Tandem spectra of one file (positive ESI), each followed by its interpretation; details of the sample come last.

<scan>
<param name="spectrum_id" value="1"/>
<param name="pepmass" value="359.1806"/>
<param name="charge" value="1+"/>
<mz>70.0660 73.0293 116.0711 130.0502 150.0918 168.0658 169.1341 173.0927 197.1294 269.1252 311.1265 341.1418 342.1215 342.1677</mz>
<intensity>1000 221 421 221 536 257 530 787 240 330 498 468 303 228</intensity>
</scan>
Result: Precursor loses C6H10O5 to 197.1294. Fragments with one fitting formula: 173.0927 C7H13N2O3+, 169.1341 C9H17N2O+, 150.0918 C9H12NO+, 130.0502 C5H8NO3+, 116.0711 C5H10NO2+, 73.0293 C3H5O2+, 70.0660 C4H8N+. Commonly read as 70.0660 (proline immonium), though other structures fit. Candidate ion formulas, none certain: C16H27N2O7+ (70% of fragment height). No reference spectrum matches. Retention time: 218 s.

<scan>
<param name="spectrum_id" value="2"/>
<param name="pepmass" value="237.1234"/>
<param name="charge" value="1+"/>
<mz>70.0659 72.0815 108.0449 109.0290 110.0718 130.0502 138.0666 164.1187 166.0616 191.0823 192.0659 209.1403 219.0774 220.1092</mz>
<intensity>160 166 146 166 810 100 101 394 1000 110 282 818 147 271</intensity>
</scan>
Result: Ion formula probably C12H17N2O3+. Another ion of the same compound would help confirm this. Retention time: 219 s.

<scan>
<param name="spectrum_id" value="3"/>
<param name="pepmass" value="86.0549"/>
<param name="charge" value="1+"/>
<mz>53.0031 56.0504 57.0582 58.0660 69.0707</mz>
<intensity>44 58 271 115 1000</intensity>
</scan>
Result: Formula: undetermined. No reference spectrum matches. Retention time: 219 s.

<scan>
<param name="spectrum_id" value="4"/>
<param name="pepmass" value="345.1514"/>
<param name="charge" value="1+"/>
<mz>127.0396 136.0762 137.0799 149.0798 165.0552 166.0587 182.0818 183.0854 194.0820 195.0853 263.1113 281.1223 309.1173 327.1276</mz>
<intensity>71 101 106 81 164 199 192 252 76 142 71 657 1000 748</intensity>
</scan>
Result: Fragments with one fitting formula: 136.0762 C8H10NO+, 127.0396 C6H7O3+. Formula: undetermined. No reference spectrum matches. Retention time: 219 s.

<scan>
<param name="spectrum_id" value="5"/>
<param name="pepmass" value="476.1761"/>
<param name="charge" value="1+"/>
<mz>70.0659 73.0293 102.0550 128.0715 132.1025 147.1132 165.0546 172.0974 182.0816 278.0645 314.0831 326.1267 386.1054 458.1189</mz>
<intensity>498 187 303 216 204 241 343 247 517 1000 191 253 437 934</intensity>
<ann>"" "C3H5O2+" "" "" "" "" "C9H9O3+" "C8H14NO3+" "C9H12NO3+" "C10H14O9+•" "" "" "" ""</ann>
</scan>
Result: Ion formula probably C20H30NO12+. Confidence 0.66. Retention time: 219 s.

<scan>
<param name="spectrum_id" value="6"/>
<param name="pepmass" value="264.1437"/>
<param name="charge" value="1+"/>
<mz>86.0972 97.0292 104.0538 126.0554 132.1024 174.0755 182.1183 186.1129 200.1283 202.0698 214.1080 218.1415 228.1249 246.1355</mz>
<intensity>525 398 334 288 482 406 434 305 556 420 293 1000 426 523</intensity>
<ann>"C5H12N+" "C5H5O2+" "" "C6H8NO2+" "C6H14NO2+" "" "C10H16NO2+ loss of CH6O4" "C9H16NO3+ loss of C2H6O3" "C10H18NO3+ loss of CH2O2 + H2O" "" "C10H16NO4+ loss of CH6O2" "" "C11H18NO4+ loss of 2 H2O" "C11H20NO5+ loss of H2O"</ann>
</scan>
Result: Ion formula probably C11H22NO6+. Confidence 0.79. Retention time: 220 s.

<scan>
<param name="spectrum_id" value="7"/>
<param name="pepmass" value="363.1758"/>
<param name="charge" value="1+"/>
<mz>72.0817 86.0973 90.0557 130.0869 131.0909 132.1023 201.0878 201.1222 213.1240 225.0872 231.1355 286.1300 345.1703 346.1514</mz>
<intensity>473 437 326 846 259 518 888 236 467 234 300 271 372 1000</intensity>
<ann>"C4H10N+" "C5H12N+" "C3H8NO2+" "C6H12NO2+" "" "C6H14NO2+" "C8H13N2O4+" "" "C10H17N2O3+" "" "C10H19N2O4+" "C13H20NO6+ loss of C2H7NO2" "" "C15H24NO8+ loss of NH3"</ann>
</scan>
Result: Ion formula probably C15H27N2O8+. This scan alone may not settle the call. Confidence 0.79. Retention time: 221 s.

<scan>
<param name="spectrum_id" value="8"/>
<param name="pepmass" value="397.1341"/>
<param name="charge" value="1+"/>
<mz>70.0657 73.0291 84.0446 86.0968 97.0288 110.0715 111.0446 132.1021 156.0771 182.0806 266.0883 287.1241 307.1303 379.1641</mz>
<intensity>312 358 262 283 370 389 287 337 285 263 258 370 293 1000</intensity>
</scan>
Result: Precursor loses C12H20O10 to 73.0291. Fragments with one fitting formula: 156.0771 C6H10N3O2+, 111.0446 C6H7O2+, 110.0715 C5H8N3+, 97.0288 C5H5O2+, 86.0968 C5H12N+, 84.0446 C4H6NO+, 73.0291 C3H5O2+, 70.0657 C4H8N+. Commonly read as 110.0715 (histidine immonium), 86.0968 (leucine or isoleucine immonium), 84.0446 (glutamate or glutamine fragment), though other structures fit. Formula: undetermined. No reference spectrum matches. Retention time: 221 s.

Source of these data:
Source given for the study: cereal vinegar sediment (food)
Mass spectrometer: Q Exactive HF-X
This injection: extract: 80% methanol; material: cereal vinegar sediment; method: positive mode, HSS T3, Q Exactive HF-X
Study: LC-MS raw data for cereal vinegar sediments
